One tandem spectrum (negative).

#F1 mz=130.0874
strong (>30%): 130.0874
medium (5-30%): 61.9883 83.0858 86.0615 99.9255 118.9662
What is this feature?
Ion formula C6H12NO2-; adduct and structure open. The spectrum may be mixed. Retention 11.5 min. CE 57.

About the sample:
Source given for the study: Eggerthella lenta
MS platform: Thermo Q Exactive HF hybrid Orbitrap
Sample metadata: strain: 2243; material: Bacterial culture supernatant; time point: TP4; chromatography: HILIC; ACQUITY UPLC BEH Amide (150 x 2.1mm,1.7um); time: 56
Project: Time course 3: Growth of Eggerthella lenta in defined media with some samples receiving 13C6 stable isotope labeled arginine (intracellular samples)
